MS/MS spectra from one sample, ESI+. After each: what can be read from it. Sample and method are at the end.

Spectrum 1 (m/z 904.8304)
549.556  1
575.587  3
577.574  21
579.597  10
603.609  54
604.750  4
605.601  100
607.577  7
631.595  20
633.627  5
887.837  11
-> Tentative composition C57H110NO6+. Elutes at 72.2 min.

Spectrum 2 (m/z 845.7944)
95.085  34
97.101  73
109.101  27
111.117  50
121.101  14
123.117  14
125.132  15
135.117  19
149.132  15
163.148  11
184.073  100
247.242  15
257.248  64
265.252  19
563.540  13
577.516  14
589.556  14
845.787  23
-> Low-mass fragments fit 163.148 C12H19+, 149.132 C11H17+, 135.117 C10H15+, 125.132 C9H17+, 123.117 C9H15+, 121.101 C9H13+, 111.117 C8H15+, 109.101 C8H13+, 97.101 C7H13+, 95.085 C7H11+. Elutes at 72.4 min.

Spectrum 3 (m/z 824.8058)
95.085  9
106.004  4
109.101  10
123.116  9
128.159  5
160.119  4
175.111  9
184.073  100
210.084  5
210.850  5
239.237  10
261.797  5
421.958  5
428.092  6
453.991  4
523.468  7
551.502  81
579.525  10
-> Low-mass fragments fit 123.116 C9H15+, 109.101 C8H13+, 95.085 C7H11+. Elutes at 72.9 min.

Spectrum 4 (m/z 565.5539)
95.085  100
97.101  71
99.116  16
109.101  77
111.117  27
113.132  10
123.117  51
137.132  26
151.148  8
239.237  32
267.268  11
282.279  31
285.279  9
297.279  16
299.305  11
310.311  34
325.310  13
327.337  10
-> Formula candidates: C37H73O3+ 0.76. If right, neutral C37H72O3, [M+H]+. If C37H73O3+: fragments: 325.310 C21H41O2+, 297.279 C19H37O2+, 285.279 C18H37O2+, 267.268 C18H35O+, 239.237 C16H31O+, 151.148 C11H19+, 137.132 C10H17+, 123.117 C9H15+, 113.132 C8H17+, 111.117 C8H15+, 109.101 C8H13+, 99.116 C7H15+, 97.101 C7H13+, 95.085 C7H11+. Elutes at 72.1 min.

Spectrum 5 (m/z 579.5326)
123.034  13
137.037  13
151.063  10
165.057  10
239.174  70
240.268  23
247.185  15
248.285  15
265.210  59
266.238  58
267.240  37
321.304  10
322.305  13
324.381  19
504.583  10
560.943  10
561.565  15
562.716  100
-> The ion is C37H71O4+. This scan alone may not settle the call. Elutes at 73.1 min.

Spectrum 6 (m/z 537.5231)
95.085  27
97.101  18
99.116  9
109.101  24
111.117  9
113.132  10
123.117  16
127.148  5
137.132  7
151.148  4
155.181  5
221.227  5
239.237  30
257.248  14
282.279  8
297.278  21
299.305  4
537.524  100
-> Formula candidates: C35H69O3+ 0.83. If right, neutral C35H68O3, [M+H]+. If C35H69O3+: main product ions: 297.278 C19H37O2+, 257.248 C16H33O2+, 239.237 C16H31O+, 221.227 C16H29+, 151.148 C11H19+, 137.132 C10H17+, 127.148 C9H19+, 123.117 C9H15+, 113.132 C8H17+, 111.117 C8H15+, 109.101 C8H13+, 99.116 C7H15+, 97.101 C7H13+, 95.085 C7H11+. Elutes at 72.3 min.

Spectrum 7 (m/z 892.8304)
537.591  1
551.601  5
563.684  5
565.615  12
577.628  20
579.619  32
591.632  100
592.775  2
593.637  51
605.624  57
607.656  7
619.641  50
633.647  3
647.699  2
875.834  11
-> Tentative composition C56H110NO6+. Confidence 0.74. Elutes at 72.2 min.
Peak assignments: 577.628 C40H81O+; 605.624 C41H81O2+; 619.641 C42H83O2+

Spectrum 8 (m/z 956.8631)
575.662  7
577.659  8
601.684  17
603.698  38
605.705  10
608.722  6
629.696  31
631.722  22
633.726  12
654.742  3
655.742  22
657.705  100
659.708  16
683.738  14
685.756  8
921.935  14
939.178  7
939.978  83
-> Tentative composition C61H114NO6+. Elutes at 72.1 min.

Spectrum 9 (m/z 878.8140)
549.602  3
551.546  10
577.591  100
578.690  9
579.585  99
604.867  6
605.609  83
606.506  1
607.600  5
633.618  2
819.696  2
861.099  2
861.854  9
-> Tentative composition C55H108NO6+. This scan alone may not settle the call. Confidence 0.84. Elutes at 72.2 min.
Peak assignments: 577.591 C39H77O2+; 607.600 C40H79O3+

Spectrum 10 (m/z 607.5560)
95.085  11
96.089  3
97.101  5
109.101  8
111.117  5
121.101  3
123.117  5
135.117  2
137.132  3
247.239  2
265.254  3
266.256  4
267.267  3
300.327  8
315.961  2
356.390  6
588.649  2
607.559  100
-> Tentative composition C39H73O4+. What was isolated is the M+2 isotope of that ion. Elutes at 72.0 min.

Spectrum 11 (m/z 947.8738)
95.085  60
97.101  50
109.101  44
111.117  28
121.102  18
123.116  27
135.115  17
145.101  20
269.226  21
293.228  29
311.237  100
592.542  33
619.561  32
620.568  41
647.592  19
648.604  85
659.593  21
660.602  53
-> Tentative composition C59H115N2O6+. This ion alone may not settle the call. Confidence 0.63. Elutes at 72.6 min.
Peak assignments: 95.085 C7H11+; 97.101 C7H13+; 109.101 C8H13+; 111.117 C8H15+; 123.116 C9H15+; 145.101 C11H13+; 269.226 C20H29+; 311.237 C22H31O+; 619.561 C35H75N2O6+; 647.592 C37H79N2O6+; 659.593 C38H79N2O6+

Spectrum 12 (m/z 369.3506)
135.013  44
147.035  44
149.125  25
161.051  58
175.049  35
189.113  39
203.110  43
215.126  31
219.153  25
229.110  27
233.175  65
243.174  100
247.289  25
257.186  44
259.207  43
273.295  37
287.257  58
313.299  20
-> The ion is C27H45+. This scan alone may not settle the call. Much of the strong signal is not assigned to this ion. Elutes at 72.1 min.

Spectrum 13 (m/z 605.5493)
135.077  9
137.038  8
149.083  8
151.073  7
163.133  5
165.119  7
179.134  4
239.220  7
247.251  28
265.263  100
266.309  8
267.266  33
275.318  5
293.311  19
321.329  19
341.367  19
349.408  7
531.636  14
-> The ion is C39H73O4+. This scan alone may not settle the call. Much of the strong signal is not assigned to this ion. Elutes at 72.6 min.

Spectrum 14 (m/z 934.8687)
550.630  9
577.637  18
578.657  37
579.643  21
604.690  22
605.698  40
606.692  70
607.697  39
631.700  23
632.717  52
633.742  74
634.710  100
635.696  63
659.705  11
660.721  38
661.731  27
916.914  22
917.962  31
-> Tentative composition C59H114NO6+. What was isolated is the M+2 isotope of that ion. Elutes at 72.5 min.

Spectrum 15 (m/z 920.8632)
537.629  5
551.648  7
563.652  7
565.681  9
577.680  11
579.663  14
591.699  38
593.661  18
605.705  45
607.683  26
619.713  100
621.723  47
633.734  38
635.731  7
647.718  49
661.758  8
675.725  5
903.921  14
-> Tentative composition C58H114NO6+. Elutes at 72.8 min.

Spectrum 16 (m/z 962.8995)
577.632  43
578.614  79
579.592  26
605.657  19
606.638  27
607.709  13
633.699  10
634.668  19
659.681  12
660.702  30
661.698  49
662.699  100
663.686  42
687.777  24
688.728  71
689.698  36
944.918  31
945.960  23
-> The ion is C61H118NO6+. What was isolated is the M+2 isotope of that ion. Elutes at 73.1 min.

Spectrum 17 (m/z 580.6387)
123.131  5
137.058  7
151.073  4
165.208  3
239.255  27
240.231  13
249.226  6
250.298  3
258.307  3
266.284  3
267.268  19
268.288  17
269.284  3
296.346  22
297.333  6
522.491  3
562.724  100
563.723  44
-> The ion is C39H82NO+. This scan alone may not settle the call. Elutes at 73.0 min.

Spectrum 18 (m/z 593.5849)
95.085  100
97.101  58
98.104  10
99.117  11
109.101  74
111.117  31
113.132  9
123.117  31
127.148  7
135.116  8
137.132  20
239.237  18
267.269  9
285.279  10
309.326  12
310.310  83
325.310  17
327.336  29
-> Low-mass fragments fit 137.132 C10H17+, 135.116 C10H15+, 127.148 C9H19+, 123.117 C9H15+, 113.132 C8H17+, 111.117 C8H15+, 109.101 C8H13+, 99.117 C7H15+, 97.101 C7H13+, 95.085 C7H11+. Elutes at 72.8 min.

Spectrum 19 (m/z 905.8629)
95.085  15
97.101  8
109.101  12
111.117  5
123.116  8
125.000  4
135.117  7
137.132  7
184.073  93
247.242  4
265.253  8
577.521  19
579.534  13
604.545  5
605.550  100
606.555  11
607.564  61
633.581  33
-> Low-mass fragments fit 137.132 C10H17+, 135.117 C10H15+, 123.116 C9H15+, 111.117 C8H15+, 109.101 C8H13+, 97.101 C7H13+, 95.085 C7H11+. Elutes at 73.1 min.

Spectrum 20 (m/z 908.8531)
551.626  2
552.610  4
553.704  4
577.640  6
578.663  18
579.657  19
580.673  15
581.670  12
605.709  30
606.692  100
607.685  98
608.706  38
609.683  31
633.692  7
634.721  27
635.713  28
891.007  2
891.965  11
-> Tentative composition C57H112NO6+. What was isolated is the M+2 isotope of that ion. Elutes at 72.5 min.

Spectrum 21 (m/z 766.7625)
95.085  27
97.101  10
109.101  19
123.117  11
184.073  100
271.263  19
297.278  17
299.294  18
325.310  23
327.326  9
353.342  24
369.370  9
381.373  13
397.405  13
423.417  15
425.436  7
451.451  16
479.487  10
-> Low-mass fragments fit 123.117 C9H15+, 109.101 C8H13+, 97.101 C7H13+, 95.085 C7H11+. Elutes at 72.8 min.

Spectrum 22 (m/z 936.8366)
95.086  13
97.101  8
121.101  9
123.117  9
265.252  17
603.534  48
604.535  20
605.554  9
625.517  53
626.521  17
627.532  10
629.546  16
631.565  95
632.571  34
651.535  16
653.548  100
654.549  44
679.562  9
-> Tentative composition C61H110NO5+. Elutes at 72.0 min.
Peak assignments: 95.086 C7H11+; 97.101 C7H13+; 121.101 C9H13+; 123.117 C9H15+; 265.252 C18H33O+; 603.534 C39H71O4+; 625.517 C41H69O4+; 627.532 C41H71O4+; 631.565 C41H75O4+; 651.535 C43H71O4+; 653.548 C43H73O4+

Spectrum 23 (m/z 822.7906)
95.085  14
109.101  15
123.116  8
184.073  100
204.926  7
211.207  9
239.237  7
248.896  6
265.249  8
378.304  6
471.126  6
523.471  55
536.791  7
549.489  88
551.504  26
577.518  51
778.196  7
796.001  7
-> Low-mass fragments fit 109.101 C8H13+, 95.085 C7H11+. Elutes at 72.0 min.

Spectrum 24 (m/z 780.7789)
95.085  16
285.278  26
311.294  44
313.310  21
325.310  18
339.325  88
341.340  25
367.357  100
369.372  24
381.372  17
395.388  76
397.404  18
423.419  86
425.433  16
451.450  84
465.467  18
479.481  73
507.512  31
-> Tentative composition C50H102NO4+. Elutes at 73.1 min.
Peak assignments: 95.085 C7H11+; 285.278 C18H37O2+; 311.294 C20H39O2+; 313.310 C20H41O2+; 325.310 C21H41O2+; 339.325 C22H43O2+; 341.340 C22H45O2+; 367.357 C24H47O2+; 369.372 C24H49O2+; 381.372 C25H49O2+; 395.388 C26H51O2+; 397.404 C26H53O2+; 423.419 C28H55O2+; 451.450 C30H59O2+; 465.467 C31H61O2+; 479.481 C32H63O2+; 507.512 C34H67O2+

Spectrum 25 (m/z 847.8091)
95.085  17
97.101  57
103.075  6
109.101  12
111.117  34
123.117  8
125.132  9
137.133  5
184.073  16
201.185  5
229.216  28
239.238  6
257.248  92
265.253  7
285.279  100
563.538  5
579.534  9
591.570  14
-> Tentative composition C55H107O5+. Elutes at 73.0 min.
Peak assignments: 95.085 C7H11+; 97.101 C7H13+; 103.075 C5H11O2+; 109.101 C8H13+; 111.117 C8H15+; 123.117 C9H15+; 125.132 C9H17+; 137.133 C10H17+; 184.073 C9H12O4+•; 201.185 C12H25O2+; 229.216 C14H29O2+; 239.238 C16H31O+; 257.248 C16H33O2+; 265.253 C18H33O+; 285.279 C18H37O2+; 563.538 C37H71O3+; 579.534 C37H71O4+; 591.570 C39H75O3+

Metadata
Source: Homo sapiens
Mass spectrometer: LTQ Orbitrap Velos
Preparation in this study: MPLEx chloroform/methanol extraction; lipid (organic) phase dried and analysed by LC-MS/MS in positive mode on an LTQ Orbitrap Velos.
Time: 24 hours
Treatment: mock infection
Method: lipidomics, positive mode
Material: Calu-3 2B4 cells
Dataset: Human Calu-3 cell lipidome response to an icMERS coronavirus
